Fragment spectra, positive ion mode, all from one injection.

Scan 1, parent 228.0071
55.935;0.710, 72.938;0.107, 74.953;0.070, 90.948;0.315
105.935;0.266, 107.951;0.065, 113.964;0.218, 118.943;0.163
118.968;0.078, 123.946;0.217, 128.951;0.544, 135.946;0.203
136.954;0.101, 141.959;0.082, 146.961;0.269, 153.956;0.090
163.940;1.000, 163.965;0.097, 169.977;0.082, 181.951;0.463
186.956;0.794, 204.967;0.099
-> Reads as inorganic or metal-containing ion. (p = 0.80). Elutes at 6.2 min.

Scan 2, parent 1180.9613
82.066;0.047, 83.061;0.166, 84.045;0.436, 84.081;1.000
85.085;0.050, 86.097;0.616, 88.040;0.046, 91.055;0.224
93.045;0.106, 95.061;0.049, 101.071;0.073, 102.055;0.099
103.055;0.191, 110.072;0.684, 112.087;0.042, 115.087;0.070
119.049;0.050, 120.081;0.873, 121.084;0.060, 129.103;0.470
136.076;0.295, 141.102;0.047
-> Fragments with one fitting formula: 120.081 C8H10N+, 115.087 C5H11N2O+, 110.072 C5H8N3+, 103.055 C8H7+, 102.055 C4H8NO2+, 101.071 C4H9N2O+, 93.045 C5H5N2+, 91.055 C7H7+, 86.097 C5H12N+, 84.081 C5H10N+, 84.045 C4H6NO+, 83.061 C4H7N2+. Commonly read as 120.081 (phenylalanine immonium), 110.072 (histidine immonium), 91.055 (benzyl or tropylium), though other structures fit. Elutes at 6.1 min.

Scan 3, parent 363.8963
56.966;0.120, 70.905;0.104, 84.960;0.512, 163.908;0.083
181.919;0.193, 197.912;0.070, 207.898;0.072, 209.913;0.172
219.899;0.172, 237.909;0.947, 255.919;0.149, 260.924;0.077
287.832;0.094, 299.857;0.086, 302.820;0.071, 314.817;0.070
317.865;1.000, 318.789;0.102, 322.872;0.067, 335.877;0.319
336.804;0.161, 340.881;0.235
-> Reads as inorganic or metal-containing ion. (p = 0.80). Elutes at 6.3 min.

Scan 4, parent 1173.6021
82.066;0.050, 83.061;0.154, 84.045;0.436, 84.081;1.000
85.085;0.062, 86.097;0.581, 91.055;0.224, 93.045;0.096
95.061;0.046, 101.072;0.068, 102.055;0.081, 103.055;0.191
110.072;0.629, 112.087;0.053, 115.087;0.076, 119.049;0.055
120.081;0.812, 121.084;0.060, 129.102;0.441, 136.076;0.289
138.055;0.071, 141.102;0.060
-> Fragments with one fitting formula: 120.081 C8H10N+, 115.087 C5H11N2O+, 112.087 C5H10N3+, 110.072 C5H8N3+, 103.055 C8H7+, 102.055 C4H8NO2+, 101.072 C4H9N2O+, 93.045 C5H5N2+, 91.055 C7H7+, 86.097 C5H12N+, 84.081 C5H10N+, 84.045 C4H6NO+, 83.061 C4H7N2+. Commonly read as 120.081 (phenylalanine immonium), 110.072 (histidine immonium), 91.055 (benzyl or tropylium), though other structures fit. Elutes at 6.0 min.

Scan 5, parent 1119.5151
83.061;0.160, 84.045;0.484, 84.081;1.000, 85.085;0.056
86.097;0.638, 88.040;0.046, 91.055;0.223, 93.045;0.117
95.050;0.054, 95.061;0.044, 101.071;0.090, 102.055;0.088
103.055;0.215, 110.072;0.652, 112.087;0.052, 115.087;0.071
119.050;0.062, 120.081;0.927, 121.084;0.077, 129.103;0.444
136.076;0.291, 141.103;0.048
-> Fragments with one fitting formula: 120.081 C8H10N+, 115.087 C5H11N2O+, 112.087 C5H10N3+, 110.072 C5H8N3+, 103.055 C8H7+, 102.055 C4H8NO2+, 101.071 C4H9N2O+, 95.050 C6H7O+, 93.045 C5H5N2+, 91.055 C7H7+, 86.097 C5H12N+, 84.081 C5H10N+, 84.045 C4H6NO+, 83.061 C4H7N2+. Commonly read as 120.081 (phenylalanine immonium), 110.072 (histidine immonium), 91.055 (benzyl or tropylium), though other structures fit. Elutes at 6.0 min.

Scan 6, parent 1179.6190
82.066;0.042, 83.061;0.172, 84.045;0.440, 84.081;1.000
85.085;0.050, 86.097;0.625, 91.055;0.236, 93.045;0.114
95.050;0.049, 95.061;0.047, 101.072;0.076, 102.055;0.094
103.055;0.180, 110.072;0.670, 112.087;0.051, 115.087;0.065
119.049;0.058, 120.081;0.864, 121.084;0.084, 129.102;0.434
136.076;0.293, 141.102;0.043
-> Fragments with one fitting formula: 120.081 C8H10N+, 115.087 C5H11N2O+, 112.087 C5H10N3+, 110.072 C5H8N3+, 103.055 C8H7+, 102.055 C4H8NO2+, 101.072 C4H9N2O+, 93.045 C5H5N2+, 91.055 C7H7+, 86.097 C5H12N+, 84.081 C5H10N+, 84.045 C4H6NO+, 83.061 C4H7N2+. Commonly read as 120.081 (phenylalanine immonium), 110.072 (histidine immonium), 91.055 (benzyl or tropylium), though other structures fit. Elutes at 6.0 min.

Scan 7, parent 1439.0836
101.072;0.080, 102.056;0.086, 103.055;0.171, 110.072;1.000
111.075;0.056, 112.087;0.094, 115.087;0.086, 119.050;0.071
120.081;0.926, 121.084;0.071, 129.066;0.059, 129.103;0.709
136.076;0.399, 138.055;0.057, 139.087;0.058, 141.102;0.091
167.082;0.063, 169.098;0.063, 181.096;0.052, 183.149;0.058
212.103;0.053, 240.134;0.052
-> Fragments with one fitting formula: 129.066 C5H9N2O2+, 120.081 C8H10N+, 115.087 C5H11N2O+, 112.087 C5H10N3+, 110.072 C5H8N3+, 103.055 C8H7+, 102.056 C4H8NO2+, 101.072 C4H9N2O+. Commonly read as 120.081 (phenylalanine immonium), 110.072 (histidine immonium), though other structures fit. Elutes at 6.0 min.

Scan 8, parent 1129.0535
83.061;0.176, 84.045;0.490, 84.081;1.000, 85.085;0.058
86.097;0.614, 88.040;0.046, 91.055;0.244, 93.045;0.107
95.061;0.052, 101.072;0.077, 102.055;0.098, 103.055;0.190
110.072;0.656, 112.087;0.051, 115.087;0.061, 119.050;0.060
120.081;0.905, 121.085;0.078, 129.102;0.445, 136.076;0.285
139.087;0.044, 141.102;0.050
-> Fragments with one fitting formula: 136.076 C8H10NO+, 120.081 C8H10N+, 115.087 C5H11N2O+, 112.087 C5H10N3+, 110.072 C5H8N3+, 103.055 C8H7+, 102.055 C4H8NO2+, 101.072 C4H9N2O+, 95.061 C5H7N2+, 93.045 C5H5N2+, 91.055 C7H7+, 86.097 C5H12N+, 84.081 C5H10N+, 84.045 C4H6NO+, 83.061 C4H7N2+. Commonly read as 136.076 (tyrosine immonium), 120.081 (phenylalanine immonium), 110.072 (histidine immonium), though other structures fit. Elutes at 6.0 min.

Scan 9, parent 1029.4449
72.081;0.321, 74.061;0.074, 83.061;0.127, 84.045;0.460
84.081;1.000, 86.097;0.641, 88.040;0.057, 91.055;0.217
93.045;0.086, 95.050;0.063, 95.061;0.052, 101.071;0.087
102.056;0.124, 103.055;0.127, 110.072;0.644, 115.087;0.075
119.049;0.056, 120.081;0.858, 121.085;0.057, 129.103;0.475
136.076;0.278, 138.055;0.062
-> Fragments with one fitting formula: 138.055 C7H8NO2+, 136.076 C8H10NO+, 120.081 C8H10N+, 115.087 C5H11N2O+, 110.072 C5H8N3+, 103.055 C8H7+, 102.056 C4H8NO2+, 101.071 C4H9N2O+, 95.061 C5H7N2+, 95.050 C6H7O+, 93.045 C5H5N2+, 91.055 C7H7+, 88.040 C3H6NO2+, 86.097 C5H12N+, 84.081 C5H10N+, 84.045 C4H6NO+, 83.061 C4H7N2+, 74.061 C3H8NO+, 72.081 C4H10N+. Commonly read as 136.076 (tyrosine immonium), 120.081 (phenylalanine immonium), 110.072 (histidine immonium), though other structures fit. Elutes at 6.0 min.

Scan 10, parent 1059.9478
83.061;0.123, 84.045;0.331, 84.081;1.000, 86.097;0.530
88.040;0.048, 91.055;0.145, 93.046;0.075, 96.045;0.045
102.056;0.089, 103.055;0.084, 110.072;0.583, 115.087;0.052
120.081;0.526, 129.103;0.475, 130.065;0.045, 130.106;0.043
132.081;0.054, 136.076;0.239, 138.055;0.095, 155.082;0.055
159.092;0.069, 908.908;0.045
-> Fragments with one fitting formula: 159.092 C10H11N2+, 138.055 C7H8NO2+, 132.081 C9H10N+, 120.081 C8H10N+, 115.087 C5H11N2O+, 110.072 C5H8N3+, 103.055 C8H7+, 102.056 C4H8NO2+, 93.046 C5H5N2+, 91.055 C7H7+, 86.097 C5H12N+, 84.081 C5H10N+, 84.045 C4H6NO+, 83.061 C4H7N2+. Commonly read as 120.081 (phenylalanine immonium), 110.072 (histidine immonium), 86.097 (leucine or isoleucine immonium), though other structures fit. Elutes at 6.1 min.

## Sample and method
Source: Mus musculus
Instrument: Q Exactive Plus
Health: influenza
Treatment: influenza A virus infection
Method: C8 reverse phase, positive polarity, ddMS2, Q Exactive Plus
Material: plasma
Extract: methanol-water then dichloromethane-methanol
Latitude and longitude as deposited: 35.19 N, 97.44 W
Project: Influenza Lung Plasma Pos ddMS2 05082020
